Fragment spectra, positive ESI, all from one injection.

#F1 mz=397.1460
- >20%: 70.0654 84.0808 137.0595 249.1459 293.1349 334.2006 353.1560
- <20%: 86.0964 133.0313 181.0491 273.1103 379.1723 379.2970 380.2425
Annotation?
Precursor loses CO2 to 353.1560. Low-mass fragments fit 86.0964 C5H12N+, 84.0808 C5H10N+, 70.0654 C4H8N+. Eluted at 3.6 min.

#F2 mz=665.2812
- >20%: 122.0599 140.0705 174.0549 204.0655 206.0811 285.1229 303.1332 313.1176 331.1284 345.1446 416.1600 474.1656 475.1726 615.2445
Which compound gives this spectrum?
Ion formula probably C34H41N4O10+. Eluted at 3.4 min.
Assigned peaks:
  122.0599 C7H8NO+
  140.0705 C7H10NO2+
  174.0549 C10H8NO2+
  204.0655 C11H10NO3+
  206.0811 C11H12NO3+
  285.1229 C16H17N2O3+
  303.1332 C16H19N2O4+
  313.1176 C17H17N2O4+
  331.1284 C17H19N2O5+
  345.1446 C18H21N2O5+
  416.1600 C24H22N3O4+
  474.1656 C26H24N3O6+
  475.1726 C23H27N2O9+
  615.2445 C33H35N4O8+ loss of CH6O2

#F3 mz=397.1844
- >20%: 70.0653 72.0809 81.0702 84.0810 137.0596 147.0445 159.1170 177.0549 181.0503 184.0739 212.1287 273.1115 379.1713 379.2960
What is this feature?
Low-mass fragments fit 159.1170 C12H15+, 84.0810 C5H10N+, 81.0702 C6H9+, 72.0809 C4H10N+, 70.0653 C4H8N+. Ranked ion formulas (unconfirmed): C19H26N4NaO4+ (score 0.09, explains 78%). Eluted at 3.6 min.

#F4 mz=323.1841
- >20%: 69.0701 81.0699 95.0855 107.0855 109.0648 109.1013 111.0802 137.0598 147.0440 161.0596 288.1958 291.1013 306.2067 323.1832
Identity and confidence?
Low-mass fragments fit 111.0802 C7H11O+, 109.1013 C8H13+, 109.0648 C7H9O+, 107.0855 C8H11+, 95.0855 C7H11+, 81.0699 C6H9+, 69.0701 C5H9+. Eluted at 3.6 min.

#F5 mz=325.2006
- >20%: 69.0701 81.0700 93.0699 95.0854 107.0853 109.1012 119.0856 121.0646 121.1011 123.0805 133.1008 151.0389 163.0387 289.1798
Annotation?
Precursor loses 2 H2O to 289.1798. Low-mass fragments fit 133.1008 C10H13+, 123.0805 C8H11O+, 121.1011 C9H13+, 121.0646 C8H9O+, 119.0856 C9H11+, 109.1012 C8H13+, 107.0853 C8H11+, 95.0854 C7H11+, 93.0699 C7H9+, 81.0700 C6H9+, 69.0701 C5H9+. Eluted at 3.5 min.

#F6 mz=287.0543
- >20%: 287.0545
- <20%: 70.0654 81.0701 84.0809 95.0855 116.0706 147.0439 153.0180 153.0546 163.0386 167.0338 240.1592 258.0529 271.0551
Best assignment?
Low-mass fragments fit 153.0546 C8H9O3+, 116.0706 C5H10NO2+, 84.0809 C5H10N+, 81.0701 C6H9+, 70.0654 C4H8N+. Eluted at 3.4 min.

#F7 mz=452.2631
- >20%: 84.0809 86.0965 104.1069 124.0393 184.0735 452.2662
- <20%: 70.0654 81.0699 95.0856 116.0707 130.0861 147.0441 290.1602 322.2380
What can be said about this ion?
Ranked ion formulas (unconfirmed): C24H38NO7+ (score 0.74, explains 95%). Assuming C24H38NO7+: fragments: 322.2380 C19H32NO3+, 290.1602 C13H24NO6+, 147.0441 C9H7O2+, 95.0856 C7H11+, 81.0699 C6H9+. Eluted at 3.5 min.

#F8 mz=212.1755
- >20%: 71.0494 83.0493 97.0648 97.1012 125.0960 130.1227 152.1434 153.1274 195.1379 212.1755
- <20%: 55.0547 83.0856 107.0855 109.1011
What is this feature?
Ion formula probably C11H22N3O+. Eluted at 3.5 min.
Assigned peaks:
  55.0547 C4H7+
  71.0494 C4H7O+
  83.0493 C5H7O+
  83.0856 C6H11+
  97.0648 C6H9O+
  97.1012 C7H13+
  107.0855 C8H11+
  109.1011 C8H13+
  125.0960 C8H13O+ loss of C3H9N3
  130.1227 C7H16NO+ loss of C4H6N2
  152.1434 C10H18N+ loss of CH4N2O
  153.1274 C10H17O+ loss of CH5N3
  212.1755 C11H22N3O+ precursor

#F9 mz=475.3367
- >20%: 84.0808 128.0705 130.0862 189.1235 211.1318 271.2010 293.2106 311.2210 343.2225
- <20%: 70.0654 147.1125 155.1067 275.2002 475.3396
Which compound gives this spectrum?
Ion formula probably C24H47N2O7+. Eluted at 3.4 min.
Assigned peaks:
  70.0654 C4H8N+
  84.0808 C5H10N+
  128.0705 C6H10NO2+
  130.0862 C6H12NO2+
  147.1125 C6H15N2O2+
  155.1067 C9H15O2+
  189.1235 C8H17N2O3+
  271.2010 C14H27N2O3+
  311.2210 C18H31O4+
  343.2225 C17H31N2O5+
  475.3396 C24H47N2O7+ precursor

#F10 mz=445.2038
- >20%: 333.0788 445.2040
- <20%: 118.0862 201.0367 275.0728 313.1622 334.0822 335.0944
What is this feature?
[M+Na]+ of C19H34O10; a weak lead is 1-Octen-3-yl primeveroside, C=CC(CCCCC)OC1OC(COC2OCC(O)C(O)C2O)C(O)C(O)C1O or something close to it. Likely class: Fatty Acyls. Eluted at 3.5 min.
Assigned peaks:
  201.0367 C6H10NaO6+
  313.1622 C14H26NaO6+
  333.0788 C11H18NaO10+
  445.2040 C19H34NaO10+ precursor
Possible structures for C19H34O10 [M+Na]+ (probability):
  1-Octen-3-yl primeveroside, C=CC(CCCCC)OC1OC(COC2OCC(O)C(O)C2O)C(O)C(O)C1O (0.33)
  something else (0.67)

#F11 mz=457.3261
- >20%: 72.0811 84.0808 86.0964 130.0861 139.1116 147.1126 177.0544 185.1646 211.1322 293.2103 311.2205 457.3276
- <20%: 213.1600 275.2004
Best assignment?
Ion formula probably C24H45N2O6+. Eluted at 3.6 min.
Assigned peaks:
  72.0811 C4H10N+
  84.0808 C5H10N+
  86.0964 C5H12N+
  130.0861 C6H12NO2+
  139.1116 C9H15O+
  147.1126 C6H15N2O2+
  177.0544 C10H9O3+
  185.1646 C10H21N2O+
  211.1322 C12H19O3+
  213.1600 C11H21N2O2+
  293.2103 C18H29O3+
  311.2205 C18H31O4+
  457.3276 C24H45N2O6+ precursor

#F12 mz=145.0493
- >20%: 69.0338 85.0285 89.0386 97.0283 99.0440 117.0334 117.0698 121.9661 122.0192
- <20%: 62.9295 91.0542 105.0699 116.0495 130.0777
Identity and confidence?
Ion formula probably C6H9O4+. A better scan would help confirm this. Eluted at 3.5 min.

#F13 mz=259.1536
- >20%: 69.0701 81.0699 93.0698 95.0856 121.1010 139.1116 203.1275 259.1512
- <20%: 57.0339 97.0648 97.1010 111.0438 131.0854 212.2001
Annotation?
Precursor loses C6H10O5 to 97.1010. Low-mass fragments fit 139.1116 C9H15O+, 121.1010 C9H13+, 111.0438 C6H7O2+, 97.1010 C7H13+, 97.0648 C6H9O+, 95.0856 C7H11+, 93.0698 C7H9+, 81.0699 C6H9+, 69.0701 C5H9+, 57.0339 C3H5O+. Eluted at 3.6 min.

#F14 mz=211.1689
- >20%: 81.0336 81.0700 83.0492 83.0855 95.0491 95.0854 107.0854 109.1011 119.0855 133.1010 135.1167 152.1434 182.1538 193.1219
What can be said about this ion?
Low-mass fragments fit 152.1434 C10H18N+, 135.1167 C10H15+, 109.1011 C8H13+, 107.0854 C8H11+, 95.0854 C7H11+, 95.0491 C6H7O+, 83.0855 C6H11+, 83.0492 C5H7O+, 81.0700 C6H9+, 81.0336 C5H5O+. Eluted at 3.6 min.

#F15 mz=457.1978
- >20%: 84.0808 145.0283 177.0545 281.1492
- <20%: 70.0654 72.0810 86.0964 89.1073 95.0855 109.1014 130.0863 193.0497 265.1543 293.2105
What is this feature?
Likely formula C24H28N2O7 ([M+H]+, ion C24H29N2O7+). A better scan would help confirm this. Eluted at 3.5 min.
Assigned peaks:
  70.0654 C4H8N+
  72.0810 C4H10N+
  84.0808 C5H10N+
  86.0964 C5H12N+
  89.1073 C4H13N2+
  95.0855 C7H11+
  109.1014 C8H13+
  130.0863 C6H12NO2+
  145.0283 C9H5O2+
  177.0545 C10H9O3+
  193.0497 C10H9O4+
  265.1543 C14H21N2O3+
  281.1492 C14H21N2O4+

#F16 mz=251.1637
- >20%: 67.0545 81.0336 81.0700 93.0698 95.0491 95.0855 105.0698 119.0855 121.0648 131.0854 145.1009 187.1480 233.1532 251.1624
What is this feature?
Precursor loses H2O to 233.1532, CH2O2 + H2O to 187.1480. Low-mass fragments fit 145.1009 C11H13+, 131.0854 C10H11+, 121.0648 C8H9O+, 119.0855 C9H11+, 105.0698 C8H9+, 95.0855 C7H11+, 95.0491 C6H7O+, 93.0698 C7H9+, 81.0700 C6H9+, 81.0336 C5H5O+, 67.0545 C5H7+. Eluted at 3.5 min.

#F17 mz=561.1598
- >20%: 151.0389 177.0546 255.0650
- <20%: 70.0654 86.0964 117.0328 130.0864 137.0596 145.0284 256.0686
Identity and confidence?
Ion formula probably C27H29O13+. Eluted at 3.5 min.
Assigned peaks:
  137.0596 C8H9O2+
  145.0284 C9H5O2+
  151.0389 C8H7O3+
  177.0546 C10H9O3+
  255.0650 C15H11O4+

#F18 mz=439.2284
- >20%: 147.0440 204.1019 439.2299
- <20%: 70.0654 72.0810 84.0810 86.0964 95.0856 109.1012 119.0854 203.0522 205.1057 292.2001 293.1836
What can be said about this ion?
Low-mass fragments fit 119.0854 C9H11+, 109.1012 C8H13+, 95.0856 C7H11+, 86.0964 C5H12N+, 84.0810 C5H10N+, 72.0810 C4H10N+, 70.0654 C4H8N+. Eluted at 3.6 min.

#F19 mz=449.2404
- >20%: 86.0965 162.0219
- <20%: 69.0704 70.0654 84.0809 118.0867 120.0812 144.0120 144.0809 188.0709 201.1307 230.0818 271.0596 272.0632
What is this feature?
Likely formula C22H32N4O6 ([M+H]+, ion C22H33N4O6+). Another ion of the same compound would help confirm this. Eluted at 3.6 min.
Assigned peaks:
  69.0704 C5H9+
  70.0654 C4H8N+
  84.0809 C5H10N+
  86.0965 C5H12N+
  118.0867 C5H12NO2+
  120.0812 C8H10N+
  144.0809 C10H10N+
  188.0709 C11H10NO2+
  230.0818 C13H12NO3+

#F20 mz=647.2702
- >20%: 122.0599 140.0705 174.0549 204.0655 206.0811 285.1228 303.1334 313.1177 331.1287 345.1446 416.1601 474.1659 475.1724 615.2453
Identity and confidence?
Likely formula C34H38N4O9 ([M+H]+, ion C34H39N4O9+). Likely class: Tetrapyrroles and derivatives. Eluted at 3.5 min.
Assigned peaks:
  122.0599 C7H8NO+
  140.0705 C7H10NO2+
  174.0549 C10H8NO2+
  204.0655 C11H10NO3+
  206.0811 C11H12NO3+
  285.1228 C16H17N2O3+
  303.1334 C16H19N2O4+
  313.1177 C17H17N2O4+
  331.1287 C17H19N2O5+
  345.1446 C18H21N2O5+
  416.1601 C24H22N3O4+
  474.1659 C26H24N3O6+
  475.1724 C23H27N2O9+
  615.2453 C33H35N4O8+ loss of CH4O
Possible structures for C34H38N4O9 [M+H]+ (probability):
  COC(=O)C1C(=O)c2c([nH]c(Cc3[nH]c(C=O)c(C)c3CCO)c2C)C1c1[nH]c(C=C2NC(=O)C(CO)=C2C)c(C)c1CCC(=O)O (in silico) (0.15)
  something else (0.85)

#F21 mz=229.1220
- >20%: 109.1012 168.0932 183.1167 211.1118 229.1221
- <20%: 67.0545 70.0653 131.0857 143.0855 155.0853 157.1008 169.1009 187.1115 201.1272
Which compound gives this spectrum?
Precursor loses H2O to 211.1118, CO to 201.1272, CH2O2 to 183.1167, C2H4O2 to 169.1009. Low-mass fragments fit 169.1009 C13H13+, 157.1008 C12H13+, 155.0853 C12H11+, 143.0855 C11H11+, 131.0857 C10H11+, 109.1012 C8H13+, 70.0653 C4H8N+, 67.0545 C5H7+. Eluted at 3.6 min.

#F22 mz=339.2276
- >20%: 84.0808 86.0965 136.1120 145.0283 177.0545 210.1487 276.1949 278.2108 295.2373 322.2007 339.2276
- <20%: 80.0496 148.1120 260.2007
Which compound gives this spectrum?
Ion formula probably C18H31N2O4+. Eluted at 3.5 min.
Assigned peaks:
  80.0496 C5H6N+
  84.0808 C5H10N+
  86.0965 C5H12N+
  136.1120 C9H14N+
  145.0283 C9H5O2+
  148.1120 C10H14N+
  177.0545 C10H9O3+
  210.1487 C12H20NO2+
  260.2007 C17H26NO+ loss of CH5NO3
  276.1949 C17H26NO2+ loss of CH5NO2
  278.2108 C17H28NO2+ loss of CH3NO2
  295.2373 C17H31N2O2+ loss of CO2
  322.2007 C18H28NO4+ loss of NH3
  339.2276 C18H31N2O4+ precursor

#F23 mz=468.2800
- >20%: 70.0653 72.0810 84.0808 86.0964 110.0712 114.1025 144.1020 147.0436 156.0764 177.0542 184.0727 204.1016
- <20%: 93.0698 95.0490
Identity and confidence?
Low-mass fragments fit 156.0764 C6H10N3O2+, 144.1020 C7H14NO2+, 114.1025 C5H12N3+, 110.0712 C5H8N3+, 95.0490 C6H7O+, 93.0698 C7H9+, 86.0964 C5H12N+, 84.0808 C5H10N+, 72.0810 C4H10N+, 70.0653 C4H8N+. Eluted at 3.5 min.

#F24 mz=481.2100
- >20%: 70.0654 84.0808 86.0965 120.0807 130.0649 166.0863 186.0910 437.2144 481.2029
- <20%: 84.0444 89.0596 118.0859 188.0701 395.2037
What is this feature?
Low-mass fragments fit 130.0649 C9H8N+, 120.0807 C8H10N+, 118.0859 C5H12NO2+, 89.0596 C4H9O2+, 86.0965 C5H12N+, 84.0808 C5H10N+, 84.0444 C4H6NO+, 70.0654 C4H8N+. Eluted at 3.5 min.

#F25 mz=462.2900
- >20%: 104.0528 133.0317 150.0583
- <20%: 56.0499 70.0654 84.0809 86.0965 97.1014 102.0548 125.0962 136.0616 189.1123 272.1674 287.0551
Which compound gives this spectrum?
Ion formula probably C23H44NO6S+. Eluted at 3.5 min.
Assigned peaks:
  56.0499 C3H6N+
  70.0654 C4H8N+
  84.0809 C5H10N+
  86.0965 C5H12N+
  97.1014 C7H13+
  102.0548 C4H8NO2+
  104.0528 C4H10NS+
  125.0962 C8H13O+
  133.0317 C5H9O2S+
  150.0583 C5H12NO2S+
  189.1123 C9H17O4+
  272.1674 C14H26NO2S+

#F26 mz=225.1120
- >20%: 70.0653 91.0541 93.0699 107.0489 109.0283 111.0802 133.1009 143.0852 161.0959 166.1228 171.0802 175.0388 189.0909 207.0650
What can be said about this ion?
Precursor loses 2 H2O to 189.0909, 3 H2O to 171.0802, CH2O2 + H2O to 161.0959, C5H8O4 to 93.0699. Low-mass fragments fit 133.1009 C10H13+, 111.0802 C7H11O+, 109.0283 C6H5O2+, 107.0489 C7H7O+, 93.0699 C7H9+, 91.0541 C7H7+, 70.0653 C4H8N+. Eluted at 3.5 min.

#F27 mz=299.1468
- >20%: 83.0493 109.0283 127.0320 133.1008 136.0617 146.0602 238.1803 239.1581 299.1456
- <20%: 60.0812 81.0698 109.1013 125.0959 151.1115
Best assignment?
Low-mass fragments fit 151.1115 C10H15O+, 136.0617 C5H6N5+, 133.1008 C10H13+, 125.0959 C8H13O+, 109.1013 C8H13+, 83.0493 C5H7O+, 81.0698 C6H9+, 60.0812 C3H10N+. Eluted at 3.6 min.

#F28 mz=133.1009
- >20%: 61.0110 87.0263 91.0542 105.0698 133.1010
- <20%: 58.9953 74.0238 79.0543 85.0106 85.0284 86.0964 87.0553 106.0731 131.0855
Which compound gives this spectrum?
Precursor loses C2H4 to 105.0698, C3H6 to 91.0542. Low-mass fragments fit 131.0855 C10H11+, 105.0698 C8H9+, 91.0542 C7H7+, 79.0543 C6H7+. Eluted at 3.6 min.

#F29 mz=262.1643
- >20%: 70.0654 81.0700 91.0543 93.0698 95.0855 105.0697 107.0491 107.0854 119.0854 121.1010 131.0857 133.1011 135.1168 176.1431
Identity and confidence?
Ion formula probably C12H24NO5+. Eluted at 3.6 min.
Assigned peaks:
  81.0700 C6H9+
  91.0543 C7H7+
  93.0698 C7H9+
  95.0855 C7H11+
  105.0697 C8H9+
  107.0491 C7H7O+
  107.0854 C8H11+
  119.0854 C9H11+
  121.1010 C9H13+
  131.0857 C10H11+
  133.1011 C10H13+
  135.1168 C10H15+

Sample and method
Source given for the study: C57BL/6N
Acquired on: Q Exactive
Sample: method: C18 reverse phase, positive mode, Q Exactive; latitude and longitude as deposited: 42.06 N, 87.67 W; material: control food; extract: methanol-water (1:1); time: post stress
Data set: ONR Primary - Stool
